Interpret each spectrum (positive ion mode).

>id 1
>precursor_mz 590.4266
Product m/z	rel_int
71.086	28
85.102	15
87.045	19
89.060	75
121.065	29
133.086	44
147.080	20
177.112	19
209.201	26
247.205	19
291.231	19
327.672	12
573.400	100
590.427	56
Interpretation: [M+NH4]+ of C31H56O9; a weak lead is CCCCCCCCCc1ccc(OCCOCCOCCOCCOCCOCCOCCOCCO)cc1 or something close to it. Class: Phenol ethers. (p = 0.52). Energy setting: 30.
Assigned peaks: m/z 590.427 precursor; m/z 573.400 C31H57O9+ (NH3 lost); m/z 147.080 C10H11O+; m/z 121.065 C8H9O+; m/z 87.045 C4H7O2+; m/z 85.102 C6H13+; m/z 71.086 C5H11+
Chance of each structure for C31H56O9 [M+NH4]+: 0.42 CCCCCCCCCc1ccc(OCCOCCOCCOCCOCCOCCOCCOCCO)cc1; 0.07 CCCCCCC(C)(C)c1ccc(OCCOCCOCCOCCOCCOCCOCCOCCO)cc1; 0.03 CCC(C)CCC(CC)c1ccc(OCCOCCOCCOCCOCCOCCOCCOCCO)cc1; 0.48 other

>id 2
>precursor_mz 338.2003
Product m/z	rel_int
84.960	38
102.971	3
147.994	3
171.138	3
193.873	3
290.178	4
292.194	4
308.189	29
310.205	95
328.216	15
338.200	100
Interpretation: Precursor loses CO to 310.205, CH2O to 308.189. No confident formula. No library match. Energy setting: 30.

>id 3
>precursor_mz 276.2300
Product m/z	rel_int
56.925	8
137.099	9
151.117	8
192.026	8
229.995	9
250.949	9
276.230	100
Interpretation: Composition C16H31NNaO+; not identified further. This ion alone may not settle the call. Energy setting: 30.

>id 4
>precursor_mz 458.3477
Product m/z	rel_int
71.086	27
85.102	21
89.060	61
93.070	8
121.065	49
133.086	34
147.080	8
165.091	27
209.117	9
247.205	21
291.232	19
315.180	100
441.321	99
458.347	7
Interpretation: Composition C25H48NO6+; not identified further. Energy setting: 30.

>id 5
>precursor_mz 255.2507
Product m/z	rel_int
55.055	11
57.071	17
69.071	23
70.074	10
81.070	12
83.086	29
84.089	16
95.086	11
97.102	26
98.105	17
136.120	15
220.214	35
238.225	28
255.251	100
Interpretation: Ion formula probably C16H32NO+. The selected precursor is its M+1 isotope peak. Energy setting: 30.

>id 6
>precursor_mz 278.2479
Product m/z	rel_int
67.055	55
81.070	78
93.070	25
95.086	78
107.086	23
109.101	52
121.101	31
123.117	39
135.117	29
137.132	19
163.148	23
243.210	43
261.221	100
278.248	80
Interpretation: Composition C18H32NO+; not identified further. Class: Fatty Acyls. (p = 0.98). Energy setting: 30.
Assigned peaks: m/z 278.248 precursor; m/z 163.148 C12H19+; m/z 137.132 C10H17+; m/z 135.117 C10H15+; m/z 123.117 C9H15+; m/z 121.101 C9H13+; m/z 109.101 C8H13+; m/z 107.086 C8H11+; m/z 95.086 C7H11+; m/z 93.070 C7H9+; m/z 81.070 C6H9+; m/z 67.055 C5H7+

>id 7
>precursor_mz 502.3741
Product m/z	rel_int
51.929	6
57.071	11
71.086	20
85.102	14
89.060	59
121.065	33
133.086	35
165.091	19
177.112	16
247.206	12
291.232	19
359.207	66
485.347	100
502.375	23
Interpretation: Composition C27H52NO7+; not identified further. Class: Benzene and substituted derivatives. (p = 1.00). Energy setting: 30.
Assigned peaks: m/z 502.375 precursor; m/z 247.206 C17H27O+; m/z 165.091 C10H13O2+; m/z 121.065 C8H9O+; m/z 85.102 C6H13+; m/z 71.086 C5H11+; m/z 57.071 C4H9+

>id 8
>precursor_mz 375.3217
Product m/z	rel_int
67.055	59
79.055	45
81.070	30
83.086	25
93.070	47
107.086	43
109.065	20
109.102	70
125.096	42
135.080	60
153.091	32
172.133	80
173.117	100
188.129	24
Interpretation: Fragments with one fitting formula: 172.133 C9H18NO2+, 125.096 C8H13O+, 109.102 C8H13+, 109.065 C7H9O+, 107.086 C8H11+, 93.070 C7H9+, 83.086 C6H11+, 81.070 C6H9+, 79.055 C6H7+, 67.055 C5H7+. No confident formula. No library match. Energy setting: 30.
